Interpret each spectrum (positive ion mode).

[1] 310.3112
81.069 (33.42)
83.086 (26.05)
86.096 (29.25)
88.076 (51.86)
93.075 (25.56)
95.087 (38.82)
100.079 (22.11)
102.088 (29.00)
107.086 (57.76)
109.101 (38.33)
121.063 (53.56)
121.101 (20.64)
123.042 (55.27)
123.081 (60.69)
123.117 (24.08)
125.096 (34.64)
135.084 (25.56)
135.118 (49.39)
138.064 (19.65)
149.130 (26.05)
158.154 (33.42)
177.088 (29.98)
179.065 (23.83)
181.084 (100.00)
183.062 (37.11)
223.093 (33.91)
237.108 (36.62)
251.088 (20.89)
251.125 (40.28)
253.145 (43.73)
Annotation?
Ion formula probably C20H40NO+. This scan alone may not settle the call. tR 9.2 min.

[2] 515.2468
121.064 (21.00)
123.042 (100.00)
137.058 (61.52)
139.074 (18.85)
163.075 (18.85) = C10H11O2+
165.052 (25.02)
177.090 (17.31)
179.067 (19.35)
181.084 (59.81)
183.064 (33.89)
193.083 (25.37)
195.100 (39.89)
197.078 (30.47)
209.077 (36.77)
211.094 (21.96)
223.093 (20.89)
235.132 (12.20)
237.110 (34.79)
237.147 (12.32)
239.089 (15.61)
251.087 (17.54)
251.125 (29.05)
253.102 (16.00)
253.146 (17.03)
255.121 (36.89)
267.121 (28.27)
269.136 (26.90)
271.114 (17.08)
279.122 (12.09)
293.175 (12.26)
295.150 (19.81)
311.144 (21.57) = C11H23N2O8+
325.162 (27.34)
329.159 (13.34)
513.266 (17.37)
515.245 (11.46) = precursor
Identity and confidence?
Ion formula probably C21H35N6O9+. The call may need more than this one scan. Confidence 0.64. tR 10.0 min.

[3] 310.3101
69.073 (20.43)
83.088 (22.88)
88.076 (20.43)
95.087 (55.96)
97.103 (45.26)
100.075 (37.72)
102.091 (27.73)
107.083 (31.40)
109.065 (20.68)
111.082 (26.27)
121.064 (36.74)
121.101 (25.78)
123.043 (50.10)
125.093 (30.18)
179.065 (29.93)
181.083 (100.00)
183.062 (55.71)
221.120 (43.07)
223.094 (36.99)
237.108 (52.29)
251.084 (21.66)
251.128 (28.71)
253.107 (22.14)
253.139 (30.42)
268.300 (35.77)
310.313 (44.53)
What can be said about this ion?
Ion formula probably C20H40NO+. This scan alone may not settle the call. Some main peaks are unassigned, so the spectrum may be mixed. tR 9.2 min.

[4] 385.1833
97.064 (6.71) = C6H9O+
109.064 (7.76) = C7H9O+
109.102 (7.04) = C8H13+
113.060 (8.08) = C6H9O2+
121.064 (22.75)
123.042 (50.63)
123.081 (7.95) = C8H11O+
125.021 (6.26) = C4H6NaO3+
137.056 (31.88)
137.096 (6.32) = C9H13O+
138.064 (12.19)
145.101 (7.89) = C11H13+
163.070 (6.59)
164.080 (10.95)
165.051 (18.38)
179.066 (12.98)
179.103 (19.03) = C9H16NaO2+
181.084 (41.60)
183.064 (47.85)
193.083 (6.98)
195.099 (9.39)
197.078 (26.20)
209.079 (9.71)
221.116 (6.45) = C11H18NaO3+
223.096 (11.54)
225.070 (9.00)
237.111 (25.10)
251.130 (10.89) = C14H19O4+
253.143 (8.54)
255.120 (100.00)
256.127 (8.02)
295.148 (13.62)
382.432 (6.45)
383.201 (7.10)
383.272 (7.82)
385.179 (13.43)
Annotation?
Ion formula probably C17H30NaO8+. Confidence 0.60. tR 9.4 min.

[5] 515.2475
121.063 (22.73)
123.042 (100.00)
125.020 (11.66) = C4H6NaO3+
137.058 (42.04)
153.051 (18.46)
163.073 (21.89) = C8H12NaO2+
165.053 (23.00)
177.087 (13.15)
179.069 (31.03)
179.106 (16.46) = C11H15O2+
181.084 (52.25)
183.063 (32.71)
193.083 (24.10)
195.060 (12.18)
195.100 (42.29)
197.078 (42.43)
209.079 (27.71)
221.117 (11.79) = C13H17O3+
223.094 (25.32)
235.133 (21.44)
237.110 (54.39)
237.147 (16.00)
239.088 (24.29) = C10H16NaO5+
251.127 (26.03)
253.107 (20.01)
255.120 (36.72)
265.144 (12.56) = C15H21O4+
267.120 (27.39)
271.116 (15.42)
295.150 (23.96)
307.150 (11.59) = C15H24NaO5+
313.161 (12.30) = C14H26NaO6+
325.162 (21.37) = C15H26NaO6+
341.153 (12.70)
383.205 (15.42) = C18H32NaO7+
513.261 (14.70)
Which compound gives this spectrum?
Ion formula probably C23H40NaO11+. This scan alone may not settle the call. Confidence 0.66. tR 9.9 min.

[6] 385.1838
95.087 (12.08)
121.062 (37.57)
123.042 (85.89)
123.079 (9.16) = C6H12NaO+
125.022 (7.93)
137.058 (35.35)
138.065 (10.21)
155.068 (7.12) = C6H12NaO3+
163.072 (13.54) = C8H12NaO2+
164.078 (17.57)
165.053 (16.80)
177.089 (9.33)
179.069 (11.26)
179.106 (12.08)
181.083 (39.97)
183.062 (58.01)
193.083 (7.23)
195.100 (21.70)
197.078 (31.23)
205.089 (7.00)
205.123 (7.12) = C13H17O2+
209.074 (10.85)
211.095 (9.45) = C9H16NaO4+
221.118 (9.22)
223.096 (18.55)
225.074 (7.23) = C9H14NaO5+
235.135 (14.06)
237.110 (26.15)
251.125 (7.47) = C12H20NaO4+
255.119 (100.00)
256.125 (20.24)
295.151 (8.00)
311.142 (7.70)
383.210 (12.89)
383.282 (7.87)
385.180 (14.59) = precursor
Annotation?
Ion formula probably C17H30NaO8+. Confidence 0.60. tR 10.0 min.

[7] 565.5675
109.101 (3.64)
123.042 (11.13)
137.057 (3.58)
137.097 (3.53)
163.075 (4.51)
177.091 (3.16)
181.084 (6.39)
193.081 (4.57)
197.079 (5.76)
209.081 (3.79)
223.095 (3.66)
235.131 (3.64)
237.107 (3.05)
251.088 (3.47)
255.121 (3.75)
267.120 (3.47)
279.119 (4.09)
281.294 (18.59) = C18H37N2+
282.280 (100.00) = C18H36NO+
283.283 (23.16)
293.135 (4.61)
295.110 (2.90)
295.155 (4.72)
299.303 (18.65)
300.314 (3.30)
309.166 (4.55)
309.326 (17.38) = C20H41N2+
310.311 (91.70) = C20H40NO+
311.313 (27.47)
321.171 (2.92)
323.140 (3.26)
327.336 (17.48) = C20H43N2O+
328.344 (5.21)
563.299 (4.49)
563.359 (4.79)
565.565 (3.22) = precursor
What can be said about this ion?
[M+H]+ of C36H72N2O2; probably N-[2-(hexadecanoylamino)ethyl]octadecanamide, CCCCCCCCCCCCCCCCCC(=O)NCCNC(=O)CCCCCCCCCCCCCCC or a near isomer. Confidence 0.71. tR 9.3 min.
Structure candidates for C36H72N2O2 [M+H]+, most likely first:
- N-[2-(hexadecanoylamino)ethyl]octadecanamide, CCCCCCCCCCCCCCCCCC(=O)NCCNC(=O)CCCCCCCCCCCCCCC, p=71%
- none of these, p=29%

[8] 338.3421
69.071 (49.24) = C5H9+
71.087 (18.79) = C5H11+
81.071 (27.17) = C6H9+
83.086 (92.58) = C6H11+
86.061 (18.16) = C4H8NO+
93.070 (44.87) = C7H9+
95.086 (65.33) = C7H11+
97.065 (51.46) = C6H9O+
97.102 (91.02) = C7H13+
100.076 (53.81) = C5H10NO+
107.086 (70.21) = C8H11+
109.101 (50.20) = C8H13+
111.081 (42.36) = C7H11O+
111.117 (37.43) = C8H15+
114.092 (43.07) = C6H12NO+
121.101 (78.03) = C9H13+
123.117 (29.64) = C9H15+
125.097 (30.66) = C8H13O+
128.107 (33.40) = C7H14NO+
135.117 (100.00) = C10H15+
137.132 (15.08) = C10H17+
139.112 (29.37) = C9H15O+
142.122 (27.95) = C8H16NO+
149.133 (60.94) = C11H17+
153.127 (25.56) = C10H17O+
156.137 (17.13) = C9H18NO+
163.148 (25.63) = C12H19+
170.155 (16.39) = C10H20NO+
177.164 (20.02) = C13H21+
191.179 (14.88)
198.185 (14.84) = C12H24NO+
209.078 (25.20)
296.330 (31.74) = C20H42N+ loss of C2H2O
303.305 (33.01) = C22H39+ loss of H2O + NH3
321.317 (36.69) = C22H41O+ loss of NH3
338.341 (52.59) = precursor
What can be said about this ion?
Ion C22H44NO+, likely [M+H]+ of C22H43NO; structure open. Likely class: Fatty Acyls. Confidence 0.96. tR 9.6 min.

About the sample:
Source: Ceratotherium simum simum
Mass spectrometer: maXis
Preparation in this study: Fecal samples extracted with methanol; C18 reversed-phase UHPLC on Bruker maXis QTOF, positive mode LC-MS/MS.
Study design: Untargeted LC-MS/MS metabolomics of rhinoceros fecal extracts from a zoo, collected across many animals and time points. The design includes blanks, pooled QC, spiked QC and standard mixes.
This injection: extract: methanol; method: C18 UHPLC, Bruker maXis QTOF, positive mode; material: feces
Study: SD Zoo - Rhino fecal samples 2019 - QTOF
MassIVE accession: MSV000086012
